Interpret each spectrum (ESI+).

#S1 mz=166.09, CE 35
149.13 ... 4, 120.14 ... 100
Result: The ion is C9H12NO2+. This scan alone may not settle the call. tR 14.7 min.

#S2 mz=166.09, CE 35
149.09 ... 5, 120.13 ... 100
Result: The ion is C9H12NO2+. This scan alone may not settle the call. tR 14.7 min.

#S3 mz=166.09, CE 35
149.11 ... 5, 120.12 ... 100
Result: The ion is C9H12NO2+. This scan alone may not settle the call. tR 14.8 min.

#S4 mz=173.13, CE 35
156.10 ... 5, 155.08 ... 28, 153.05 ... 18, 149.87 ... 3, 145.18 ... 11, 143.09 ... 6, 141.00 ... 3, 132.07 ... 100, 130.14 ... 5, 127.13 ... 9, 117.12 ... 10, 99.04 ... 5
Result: Ion formula probably C8H17N2O2+. Another ion of the same compound would help confirm this. tR 13.0 min.

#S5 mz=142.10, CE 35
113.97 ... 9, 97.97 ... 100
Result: Ion formula probably C6H12N3O+. This scan alone may not settle the call. tR 14.7 min.

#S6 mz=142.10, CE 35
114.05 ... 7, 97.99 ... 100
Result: Ion formula probably C6H12N3O+. This scan alone may not settle the call. tR 14.8 min.

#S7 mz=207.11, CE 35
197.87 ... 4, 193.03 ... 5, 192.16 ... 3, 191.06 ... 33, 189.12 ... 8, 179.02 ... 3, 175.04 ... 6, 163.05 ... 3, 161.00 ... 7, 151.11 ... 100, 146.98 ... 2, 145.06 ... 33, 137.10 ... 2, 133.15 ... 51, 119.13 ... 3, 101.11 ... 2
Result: Ion formula probably C11H15N2O2+. Another ion of the same compound would help confirm this. tR 14.6 min.

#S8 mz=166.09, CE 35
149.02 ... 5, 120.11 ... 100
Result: Ion formula probably C9H12NO2+. This scan alone may not settle the call. tR 14.8 min.

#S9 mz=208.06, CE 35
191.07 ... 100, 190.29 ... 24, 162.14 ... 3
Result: Ion formula probably C10H11ClN3+. This scan alone may not settle the call. tR 12.1 min.

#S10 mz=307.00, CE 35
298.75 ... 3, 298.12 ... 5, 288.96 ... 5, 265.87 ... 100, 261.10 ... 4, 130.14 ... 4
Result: Reads as inorganic or metal-containing ion. (p = 0.65). tR 14.3 min.

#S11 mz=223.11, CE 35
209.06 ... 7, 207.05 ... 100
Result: Ion formula probably C11H15N2O3+. Another ion of the same compound would help confirm this. tR 12.4 min.

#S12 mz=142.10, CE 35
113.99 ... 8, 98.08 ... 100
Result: Ion formula probably C6H12N3O+. This scan alone may not settle the call. (p = 0.88). tR 14.5 min.

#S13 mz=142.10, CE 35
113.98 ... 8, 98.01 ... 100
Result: Ion formula probably C6H12N3O+. This scan alone may not settle the call. tR 14.7 min.

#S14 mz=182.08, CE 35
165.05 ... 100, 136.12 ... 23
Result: The ion is C9H12NO3+. This scan alone may not settle the call. tR 12.4 min.

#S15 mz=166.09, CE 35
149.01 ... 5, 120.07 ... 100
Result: Ion formula probably C9H12NO2+. This scan alone may not settle the call. tR 14.7 min.

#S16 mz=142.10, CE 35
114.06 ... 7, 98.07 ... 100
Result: Ion formula probably C6H12N3O+. tR 14.8 min.

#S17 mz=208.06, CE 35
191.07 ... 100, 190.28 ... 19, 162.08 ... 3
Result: Ion formula probably C10H11ClN3+. This scan alone may not settle the call. tR 12.1 min.

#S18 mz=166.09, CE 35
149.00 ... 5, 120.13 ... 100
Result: The ion is C9H12NO2+. This scan alone may not settle the call. tR 14.7 min.

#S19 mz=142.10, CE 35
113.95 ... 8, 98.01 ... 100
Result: Ion formula probably C6H12N3O+. This scan alone may not settle the call. The spectrum may be mixed. tR 14.7 min.

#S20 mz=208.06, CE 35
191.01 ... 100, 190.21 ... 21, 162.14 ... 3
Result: Ion formula probably C10H11ClN3+. This scan alone may not settle the call. tR 12.1 min.

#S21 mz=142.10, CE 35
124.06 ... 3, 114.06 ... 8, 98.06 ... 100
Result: Ion formula probably C6H12N3O+. (p = 0.87). tR 13.3 min.

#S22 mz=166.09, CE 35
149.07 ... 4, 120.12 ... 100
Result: Ion formula probably C9H12NO2+. This scan alone may not settle the call. tR 14.8 min.

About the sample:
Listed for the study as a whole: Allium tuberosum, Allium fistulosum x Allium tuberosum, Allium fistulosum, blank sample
MS platform: LTQ-FT (Thermo Fisher Scientific)
Sample: organism: Allium tuberosum; tissue: leaf; cultivar: Kinumidori
Title: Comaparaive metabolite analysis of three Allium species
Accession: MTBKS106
